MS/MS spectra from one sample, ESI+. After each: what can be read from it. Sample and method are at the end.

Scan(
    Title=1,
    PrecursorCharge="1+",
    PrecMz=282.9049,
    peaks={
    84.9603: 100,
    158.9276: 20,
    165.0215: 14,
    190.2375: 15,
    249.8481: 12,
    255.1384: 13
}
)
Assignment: Likely inorganic or metal-containing ion. (p = 0.65). It comes off at 15.6 min. Energy setting: 30.

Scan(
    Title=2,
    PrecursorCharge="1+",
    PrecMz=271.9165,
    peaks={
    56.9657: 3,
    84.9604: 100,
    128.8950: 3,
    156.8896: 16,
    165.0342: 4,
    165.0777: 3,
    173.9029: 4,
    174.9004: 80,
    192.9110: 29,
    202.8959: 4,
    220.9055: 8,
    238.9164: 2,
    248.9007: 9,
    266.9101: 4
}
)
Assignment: Likely inorganic or metal-containing ion. (p = 0.80). It comes off at 15.6 min. Energy setting: 30.

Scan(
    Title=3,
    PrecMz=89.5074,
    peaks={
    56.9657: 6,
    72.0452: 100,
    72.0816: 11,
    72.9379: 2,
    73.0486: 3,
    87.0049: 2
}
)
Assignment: Unassigned. The spectrum may be mixed. It comes off at 15.6 min. Energy setting: 30.

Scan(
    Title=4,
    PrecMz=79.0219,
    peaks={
    56.9657: 7,
    61.0116: (29, "C2H5S+"),
    62.0194: 7,
    62.9908: 2,
    63.9986: 93,
    79.0220: (100, "C2H7OS+ precursor")
}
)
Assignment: Best ion formula, uncertain: C2H7OS+. (p = 0.90). It comes off at 15.6 min. Energy setting: 30.
Possible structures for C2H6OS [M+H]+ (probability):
Dimethyl sulfoxide, C[S+](C)[O-] 0.41
2-Mercaptoethanol, OCCS 0.04
something else 0.55

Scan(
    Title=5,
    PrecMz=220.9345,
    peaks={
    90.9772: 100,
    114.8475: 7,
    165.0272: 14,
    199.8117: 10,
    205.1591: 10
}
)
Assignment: Likely inorganic or metal-containing ion. (p = 0.65). It comes off at 15.6 min. Energy setting: 30.

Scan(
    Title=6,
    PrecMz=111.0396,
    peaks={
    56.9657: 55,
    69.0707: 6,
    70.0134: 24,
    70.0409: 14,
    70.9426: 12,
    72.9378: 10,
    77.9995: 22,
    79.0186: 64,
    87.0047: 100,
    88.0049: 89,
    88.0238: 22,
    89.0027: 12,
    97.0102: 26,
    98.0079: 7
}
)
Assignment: Unknown. The spectrum may be mixed. It comes off at 15.6 min. Energy setting: 30.

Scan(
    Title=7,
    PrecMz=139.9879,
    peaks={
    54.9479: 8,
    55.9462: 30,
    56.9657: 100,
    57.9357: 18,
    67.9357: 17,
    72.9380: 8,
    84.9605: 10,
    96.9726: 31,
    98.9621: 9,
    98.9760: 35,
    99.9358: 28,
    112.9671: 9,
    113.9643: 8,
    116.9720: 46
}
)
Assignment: Likely inorganic or metal-containing ion. (p = 0.80) The spectrum may be mixed. It comes off at 15.6 min. Energy setting: 30.

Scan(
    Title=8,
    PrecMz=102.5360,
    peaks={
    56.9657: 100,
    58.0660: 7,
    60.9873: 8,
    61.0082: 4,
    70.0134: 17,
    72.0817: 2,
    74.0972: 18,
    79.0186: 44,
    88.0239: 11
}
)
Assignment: Unknown. The spectrum may be mixed. It comes off at 15.6 min. Energy setting: 30.

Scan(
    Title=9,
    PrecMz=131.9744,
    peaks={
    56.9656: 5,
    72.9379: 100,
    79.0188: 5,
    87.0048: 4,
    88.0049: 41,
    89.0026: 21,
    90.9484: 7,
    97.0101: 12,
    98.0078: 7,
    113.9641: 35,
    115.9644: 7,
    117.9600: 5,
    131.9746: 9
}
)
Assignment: Reads as iron adduct ion (FeC2H6NO2+). (p = 0.97). It comes off at 15.6 min. Energy setting: 30.

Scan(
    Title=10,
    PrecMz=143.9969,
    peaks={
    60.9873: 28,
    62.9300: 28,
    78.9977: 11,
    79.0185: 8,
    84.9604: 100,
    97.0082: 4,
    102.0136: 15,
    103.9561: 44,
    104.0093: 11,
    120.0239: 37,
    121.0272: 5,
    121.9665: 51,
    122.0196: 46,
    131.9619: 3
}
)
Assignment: Likely inorganic or metal-containing ion. (p = 0.80). It comes off at 15.6 min. Energy setting: 30.

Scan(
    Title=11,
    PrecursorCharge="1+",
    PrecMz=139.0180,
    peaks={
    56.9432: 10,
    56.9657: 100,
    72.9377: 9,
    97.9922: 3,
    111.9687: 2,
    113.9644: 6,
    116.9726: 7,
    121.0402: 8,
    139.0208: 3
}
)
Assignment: Likely inorganic or metal-containing ion. (p = 0.80). It comes off at 15.6 min. Energy setting: 30.

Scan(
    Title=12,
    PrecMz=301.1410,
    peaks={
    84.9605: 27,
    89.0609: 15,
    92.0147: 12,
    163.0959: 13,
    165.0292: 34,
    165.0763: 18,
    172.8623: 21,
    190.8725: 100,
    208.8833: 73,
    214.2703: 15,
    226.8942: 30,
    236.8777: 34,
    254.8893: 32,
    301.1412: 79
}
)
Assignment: Ion formula C16H22NaO4+; adduct and structure open. Another ion of the same compound would help confirm this. Much of the strong signal is not assigned to this ion. It comes off at 15.6 min. Energy setting: 30.

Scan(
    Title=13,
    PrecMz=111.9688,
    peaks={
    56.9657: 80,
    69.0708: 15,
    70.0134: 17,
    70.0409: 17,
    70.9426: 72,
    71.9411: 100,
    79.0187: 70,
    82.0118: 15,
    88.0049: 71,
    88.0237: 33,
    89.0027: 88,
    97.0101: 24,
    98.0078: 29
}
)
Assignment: Unknown. It comes off at 15.6 min. Energy setting: 30.

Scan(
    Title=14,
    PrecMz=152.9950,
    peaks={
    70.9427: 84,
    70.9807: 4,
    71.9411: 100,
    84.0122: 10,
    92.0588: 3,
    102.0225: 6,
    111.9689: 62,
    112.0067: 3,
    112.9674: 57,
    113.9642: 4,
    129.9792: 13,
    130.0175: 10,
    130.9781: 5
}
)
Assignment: Likely inorganic or metal-containing ion. (p = 0.80). It comes off at 15.6 min. Energy setting: 30.

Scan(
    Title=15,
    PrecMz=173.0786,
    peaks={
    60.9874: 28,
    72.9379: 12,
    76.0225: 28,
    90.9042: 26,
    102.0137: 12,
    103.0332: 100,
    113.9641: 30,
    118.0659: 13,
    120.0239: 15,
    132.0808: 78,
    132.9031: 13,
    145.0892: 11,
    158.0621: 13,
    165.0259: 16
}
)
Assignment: Not annotated. The spectrum may be mixed. It comes off at 15.6 min. Energy setting: 30.

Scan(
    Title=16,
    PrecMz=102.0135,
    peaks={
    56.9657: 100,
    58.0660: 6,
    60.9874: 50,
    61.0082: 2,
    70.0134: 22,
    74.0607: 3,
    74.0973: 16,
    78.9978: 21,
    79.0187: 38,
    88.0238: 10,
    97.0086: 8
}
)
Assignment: No confident match or formula. The spectrum may be mixed. It comes off at 15.7 min. Energy setting: 30.

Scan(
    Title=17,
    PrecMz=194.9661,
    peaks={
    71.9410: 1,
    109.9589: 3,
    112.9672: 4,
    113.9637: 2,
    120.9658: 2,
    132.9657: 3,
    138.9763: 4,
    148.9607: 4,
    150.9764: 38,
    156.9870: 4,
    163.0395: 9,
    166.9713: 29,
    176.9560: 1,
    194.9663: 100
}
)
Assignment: Likely inorganic or metal-containing ion. (p = 0.80). It comes off at 15.7 min. Energy setting: 30.

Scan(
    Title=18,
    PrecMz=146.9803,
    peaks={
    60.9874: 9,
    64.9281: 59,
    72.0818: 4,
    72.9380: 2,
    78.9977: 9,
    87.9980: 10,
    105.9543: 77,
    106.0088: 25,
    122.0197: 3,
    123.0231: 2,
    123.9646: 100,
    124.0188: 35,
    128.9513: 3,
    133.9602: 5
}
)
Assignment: Likely inorganic or metal-containing ion. (p = 0.80). It comes off at 15.7 min. Energy setting: 30.

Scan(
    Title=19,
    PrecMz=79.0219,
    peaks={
    56.9657: 5,
    61.0116: (30, "C2H5S+"),
    62.0194: 7,
    62.9909: 3,
    63.9986: 96,
    79.0220: (100, "C2H7OS+ precursor")
}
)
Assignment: Best ion formula, uncertain: C2H7OS+. (p = 0.90). It comes off at 15.7 min. Energy setting: 30.
Possible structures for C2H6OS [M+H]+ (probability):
Dimethyl sulfoxide, C[S+](C)[O-] 0.41
2-Mercaptoethanol, OCCS 0.04
something else 0.55

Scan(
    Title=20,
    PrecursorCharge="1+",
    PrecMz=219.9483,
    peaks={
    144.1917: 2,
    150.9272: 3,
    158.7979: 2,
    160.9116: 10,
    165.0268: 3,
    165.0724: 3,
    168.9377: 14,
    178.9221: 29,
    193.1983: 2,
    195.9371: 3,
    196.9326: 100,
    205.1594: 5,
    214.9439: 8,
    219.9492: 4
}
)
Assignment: Likely inorganic or metal-containing ion. (p = 0.80). It comes off at 15.7 min. Energy setting: 30.

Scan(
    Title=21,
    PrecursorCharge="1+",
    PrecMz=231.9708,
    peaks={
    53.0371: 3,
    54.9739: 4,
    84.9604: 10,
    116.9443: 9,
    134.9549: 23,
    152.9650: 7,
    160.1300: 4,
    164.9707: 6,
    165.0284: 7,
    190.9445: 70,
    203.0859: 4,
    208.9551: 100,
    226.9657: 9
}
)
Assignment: Likely inorganic or metal-containing ion. (p = 0.80). It comes off at 15.7 min. Energy setting: 30.

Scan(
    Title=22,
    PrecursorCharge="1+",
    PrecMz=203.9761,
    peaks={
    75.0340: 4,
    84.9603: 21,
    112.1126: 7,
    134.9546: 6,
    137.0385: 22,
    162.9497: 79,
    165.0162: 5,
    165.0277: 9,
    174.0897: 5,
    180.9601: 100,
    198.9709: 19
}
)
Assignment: Likely inorganic or metal-containing ion. (p = 0.80). It comes off at 15.8 min. Energy setting: 30.

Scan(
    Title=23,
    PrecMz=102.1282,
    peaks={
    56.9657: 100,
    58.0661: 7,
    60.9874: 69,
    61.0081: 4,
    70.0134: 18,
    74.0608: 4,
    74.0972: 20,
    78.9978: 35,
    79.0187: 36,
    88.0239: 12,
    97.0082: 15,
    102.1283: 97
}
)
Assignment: Best ion formula, uncertain: C6H16N+. This scan alone may not settle the call. Much of the strong signal is not assigned to this ion. The spectrum may be mixed. It comes off at 15.8 min. Energy setting: 30.

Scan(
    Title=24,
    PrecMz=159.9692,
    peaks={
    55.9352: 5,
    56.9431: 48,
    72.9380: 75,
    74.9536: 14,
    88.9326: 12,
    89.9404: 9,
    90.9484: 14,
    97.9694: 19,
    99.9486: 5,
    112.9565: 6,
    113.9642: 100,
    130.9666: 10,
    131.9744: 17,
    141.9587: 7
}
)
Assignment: Likely inorganic or metal-containing ion. (p = 0.80). It comes off at 15.8 min. Energy setting: 30.

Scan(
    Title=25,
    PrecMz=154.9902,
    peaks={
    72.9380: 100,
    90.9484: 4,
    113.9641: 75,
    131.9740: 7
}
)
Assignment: Likely inorganic or metal-containing ion. (p = 0.80). It comes off at 15.8 min. Energy setting: 30.

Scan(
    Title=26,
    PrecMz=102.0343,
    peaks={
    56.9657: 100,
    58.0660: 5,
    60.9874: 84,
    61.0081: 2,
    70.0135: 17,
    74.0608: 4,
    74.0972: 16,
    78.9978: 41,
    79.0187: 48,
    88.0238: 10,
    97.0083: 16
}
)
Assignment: Unassigned. The spectrum may be mixed. It comes off at 15.8 min. Energy setting: 30.

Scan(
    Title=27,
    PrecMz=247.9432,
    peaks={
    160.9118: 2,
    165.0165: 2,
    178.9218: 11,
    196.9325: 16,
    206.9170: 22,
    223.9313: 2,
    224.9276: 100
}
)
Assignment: Likely inorganic or metal-containing ion. (p = 0.80). It comes off at 15.8 min. Energy setting: 30.

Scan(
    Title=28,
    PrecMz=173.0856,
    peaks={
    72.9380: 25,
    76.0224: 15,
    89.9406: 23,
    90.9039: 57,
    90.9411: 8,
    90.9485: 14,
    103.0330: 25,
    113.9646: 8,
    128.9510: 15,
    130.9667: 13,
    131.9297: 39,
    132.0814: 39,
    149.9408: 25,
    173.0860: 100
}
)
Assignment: Best ion formula, uncertain: C6H13N4S+. Much of the strong signal is not assigned to this ion. The spectrum may be mixed. It comes off at 15.8 min. Energy setting: 30.

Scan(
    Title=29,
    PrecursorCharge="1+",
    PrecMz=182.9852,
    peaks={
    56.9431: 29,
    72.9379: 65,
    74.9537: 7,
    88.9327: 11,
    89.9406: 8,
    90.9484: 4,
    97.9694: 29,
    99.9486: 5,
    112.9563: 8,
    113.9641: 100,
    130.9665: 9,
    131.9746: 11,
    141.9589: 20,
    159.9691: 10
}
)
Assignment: Likely inorganic or metal-containing ion. (p = 0.80). It comes off at 15.8 min. Energy setting: 30.

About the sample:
Source: Homo sapiens
Mass spectrometer: Thermo Q Exactive Orbitrap
Strain: T24 bladder cancer cell line
Time: 24 h
Material: cultured cells
Method: positive mode, reversed phase
Sample metadata: chromatography: Reversed phase; Acquity UPLC HSS T3 (150 x 2.1mm,1.8um); sample source: T24 cells
Dataset: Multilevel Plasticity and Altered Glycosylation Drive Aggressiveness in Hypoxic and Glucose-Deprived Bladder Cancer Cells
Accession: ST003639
